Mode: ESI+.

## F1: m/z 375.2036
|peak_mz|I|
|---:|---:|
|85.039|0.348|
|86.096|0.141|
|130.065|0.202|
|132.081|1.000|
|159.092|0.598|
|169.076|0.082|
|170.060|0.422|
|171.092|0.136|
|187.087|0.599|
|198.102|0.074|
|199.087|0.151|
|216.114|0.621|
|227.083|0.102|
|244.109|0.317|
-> Peaks explained: 216.114 C12H14N3O+, 132.081 C9H10N+. [M+H]+ of C19H26N4O4; a weak lead is CC(C)CC(NC(=O)C(Cc1c[nH]c2ccccc12)NC(=O)CN)C(=O)O or something close to it. Likely class: Carboxylic acids and derivatives. Estimated probability 0.52. Observed at 4.7 min.
Ranked candidates for C19H26N4O4 [M+H]+: CC(C)CC(NC(=O)C(Cc1c[nH]c2ccccc12)NC(=O)CN)C(=O)O (0.06) | CCC(C)C(NC(=O)C(Cc1c[nH]c2ccccc12)NC(=O)CN)C(=O)O (0.06) | none of these (0.88)

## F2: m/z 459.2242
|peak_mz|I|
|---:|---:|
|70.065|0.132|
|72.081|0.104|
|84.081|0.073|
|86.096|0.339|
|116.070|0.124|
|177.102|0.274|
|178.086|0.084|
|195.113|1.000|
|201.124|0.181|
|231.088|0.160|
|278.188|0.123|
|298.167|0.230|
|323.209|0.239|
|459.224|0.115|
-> Fragment formulas: 195.113 C10H15N2O2+, 177.102 C10H13N2O+, 86.096 C5H12N+. Ion formula probably C23H31N4O6+. Estimated probability 0.63. Observed at 4.6 min.

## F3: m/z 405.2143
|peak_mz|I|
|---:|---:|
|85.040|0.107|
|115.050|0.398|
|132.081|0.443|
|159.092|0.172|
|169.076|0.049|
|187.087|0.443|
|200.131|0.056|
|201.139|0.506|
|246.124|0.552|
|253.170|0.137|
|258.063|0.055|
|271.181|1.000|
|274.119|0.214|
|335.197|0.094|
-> Fragments: 271.181 C17H23N2O+, 246.124 C13H16N3O2+, 201.139 C13H17N2+. [M+H]+ of C20H28N4O5; a weak lead is CCC(C)C(NC(=O)C(Cc1c[nH]c2ccccc12)NC(=O)C(N)CO)C(=O)O or something close to it. Likely class: Carboxylic acids and derivatives. Estimated probability 0.51. Observed at 4.6 min.
Ranked candidates for C20H28N4O5 [M+H]+: CCC(C)C(NC(=O)C(Cc1c[nH]c2ccccc12)NC(=O)C(N)CO)C(=O)O (0.13) | CC(C)CC(NC(=O)C(Cc1c[nH]c2ccccc12)NC(=O)C(N)CO)C(=O)O (0.10) | none of these (0.77)

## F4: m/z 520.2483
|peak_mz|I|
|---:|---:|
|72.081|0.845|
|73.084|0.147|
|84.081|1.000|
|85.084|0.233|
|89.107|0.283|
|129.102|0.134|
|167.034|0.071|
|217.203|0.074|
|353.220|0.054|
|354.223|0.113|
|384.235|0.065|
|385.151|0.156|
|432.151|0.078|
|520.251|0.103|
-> Ranked ion formulas (unconfirmed): C26H38N3O6S+ 0.13; C20H39N3NaO11+ 0.09. Small ions: 129.102 C6H13N2O+, 89.107 C4H13N2+, 84.081 C5H10N+, 72.081 C4H10N+. Observed at 4.7 min.

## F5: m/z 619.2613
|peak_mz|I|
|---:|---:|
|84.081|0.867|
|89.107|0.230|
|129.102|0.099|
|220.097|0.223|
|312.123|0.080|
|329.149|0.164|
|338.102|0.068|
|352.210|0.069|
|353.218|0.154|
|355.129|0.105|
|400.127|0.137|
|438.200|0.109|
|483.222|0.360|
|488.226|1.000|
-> Small ions: 129.102 C6H13N2O+, 89.107 C4H13N2+, 84.081 C5H10N+. Observed at 4.6 min.

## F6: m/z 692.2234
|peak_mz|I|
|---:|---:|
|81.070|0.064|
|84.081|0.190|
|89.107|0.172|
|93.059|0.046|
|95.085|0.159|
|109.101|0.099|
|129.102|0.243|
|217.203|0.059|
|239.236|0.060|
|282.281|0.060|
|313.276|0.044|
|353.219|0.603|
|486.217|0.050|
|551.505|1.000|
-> Small ions: 129.102 C6H13N2O+, 109.101 C8H13+, 95.085 C7H11+, 89.107 C4H13N2+, 84.081 C5H10N+. Observed at 4.6 min.

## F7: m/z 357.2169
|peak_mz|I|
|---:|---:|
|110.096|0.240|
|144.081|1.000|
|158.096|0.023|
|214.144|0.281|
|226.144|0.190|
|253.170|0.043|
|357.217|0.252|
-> Peaks explained: 226.144 C12H20NO3+, 214.144 C11H20NO3+, 144.081 C10H10N+, 110.096 C7H12N+. [M+H]+ of C21H28N2O3; best candidate, uncertain: CCC1CN2CCc3c([nH]c4ccccc34)C2CC1C(CO)C(=O)OC. Likely class: Corynanthean-type alkaloids. Estimated probability 0.50. Observed at 4.7 min.
Ranked candidates for C21H28N2O3 [M+H]+: CCC1CN2CCc3c([nH]c4ccccc34)C2CC1C(CO)C(=O)OC (0.50) | none of these (0.50)

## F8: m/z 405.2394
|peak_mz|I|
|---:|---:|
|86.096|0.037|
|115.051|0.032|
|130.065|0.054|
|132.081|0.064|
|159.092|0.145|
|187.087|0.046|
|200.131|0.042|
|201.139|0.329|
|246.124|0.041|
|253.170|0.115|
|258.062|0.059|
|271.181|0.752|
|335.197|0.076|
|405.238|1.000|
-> Ranked ion formulas (unconfirmed): C22H33N2O5+ 0.43. Small ions: 159.092 C10H11N2+, 132.081 C9H10N+, 130.065 C9H8N+. Observed at 4.7 min.

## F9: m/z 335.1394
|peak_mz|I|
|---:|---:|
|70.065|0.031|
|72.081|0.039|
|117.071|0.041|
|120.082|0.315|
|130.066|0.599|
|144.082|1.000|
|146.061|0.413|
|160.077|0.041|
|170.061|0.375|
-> Ion formula probably C20H19N2O3+. Another ion of the same compound would help confirm this. Observed at 4.7 min.

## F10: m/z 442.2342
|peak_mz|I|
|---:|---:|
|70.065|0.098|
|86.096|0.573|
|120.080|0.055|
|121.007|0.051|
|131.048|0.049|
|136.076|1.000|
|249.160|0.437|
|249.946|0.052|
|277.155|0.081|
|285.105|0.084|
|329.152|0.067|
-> Fragments: 249.160 C14H21N2O2+, 136.076 C8H10NO+, 86.096 C5H12N+, 70.065 C4H8N+. Likely formula C24H31N3O5 ([M+H]+, ion C24H32N3O5+). Estimated probability 0.98. Observed at 4.6 min.
Ranked candidates for C24H31N3O5 [M+H]+: Tyr-Leu-Phe, CC(C)CC(NC(=O)C(N)Cc1ccc(O)cc1)C(=O)NC(Cc1ccccc1)C(=O)O (0.11) | none of these (0.89)

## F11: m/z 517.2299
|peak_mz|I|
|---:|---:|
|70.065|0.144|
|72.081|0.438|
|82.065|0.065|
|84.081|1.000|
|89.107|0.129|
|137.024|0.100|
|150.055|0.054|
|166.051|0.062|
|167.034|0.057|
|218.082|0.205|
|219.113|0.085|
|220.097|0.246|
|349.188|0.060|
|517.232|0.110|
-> Ranked ion formulas (unconfirmed): C25H33N4O8+ 0.08. Small ions: 89.107 C4H13N2+, 84.081 C5H10N+, 82.065 C5H8N+, 72.081 C4H10N+, 70.065 C4H8N+. Observed at 4.6 min.

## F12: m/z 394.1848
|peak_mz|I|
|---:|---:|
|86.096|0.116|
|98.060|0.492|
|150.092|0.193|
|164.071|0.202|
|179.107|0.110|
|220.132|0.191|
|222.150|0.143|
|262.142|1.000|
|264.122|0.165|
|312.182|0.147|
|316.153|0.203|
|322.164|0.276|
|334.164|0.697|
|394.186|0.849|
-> Neutral losses: C2H4O2 to 334.164, C5H8O4 to 262.142. Small ions: 150.092 C9H12NO+, 98.060 C5H8NO+, 86.096 C5H12N+. Observed at 4.7 min.

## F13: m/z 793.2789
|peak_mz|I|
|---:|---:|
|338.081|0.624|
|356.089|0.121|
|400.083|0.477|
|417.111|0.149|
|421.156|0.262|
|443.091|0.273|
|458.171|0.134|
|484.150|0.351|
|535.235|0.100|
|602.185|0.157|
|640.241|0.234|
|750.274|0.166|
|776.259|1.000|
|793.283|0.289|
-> Neutral losses: HNCO to 750.274. Observed at 4.6 min.

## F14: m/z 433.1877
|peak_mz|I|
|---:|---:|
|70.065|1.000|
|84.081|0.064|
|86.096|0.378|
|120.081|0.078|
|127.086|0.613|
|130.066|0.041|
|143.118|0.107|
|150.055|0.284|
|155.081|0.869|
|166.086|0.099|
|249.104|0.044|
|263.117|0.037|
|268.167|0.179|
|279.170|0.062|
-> Ion formula probably C24H25N4O4+. Another ion of the same compound would help confirm this. Estimated probability 0.79. Observed at 4.7 min.

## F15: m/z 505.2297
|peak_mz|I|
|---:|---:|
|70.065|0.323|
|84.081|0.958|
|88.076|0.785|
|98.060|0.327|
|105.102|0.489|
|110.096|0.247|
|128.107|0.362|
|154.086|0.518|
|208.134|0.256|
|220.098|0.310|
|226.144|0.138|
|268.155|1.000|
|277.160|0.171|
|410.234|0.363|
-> Ion formula probably C24H33N4O8+. The call may need more than this one scan. Estimated probability 0.59. Observed at 4.6 min.

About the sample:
Source: Burkholderia
Instrument: Orbitrap ID-X
Study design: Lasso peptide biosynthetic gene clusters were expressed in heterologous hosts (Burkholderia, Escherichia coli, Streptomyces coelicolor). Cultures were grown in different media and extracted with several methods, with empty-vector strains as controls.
Run details: extract: butanol; method: Orbitrap ID-X LC-MS/MS; medium: M9
Dataset: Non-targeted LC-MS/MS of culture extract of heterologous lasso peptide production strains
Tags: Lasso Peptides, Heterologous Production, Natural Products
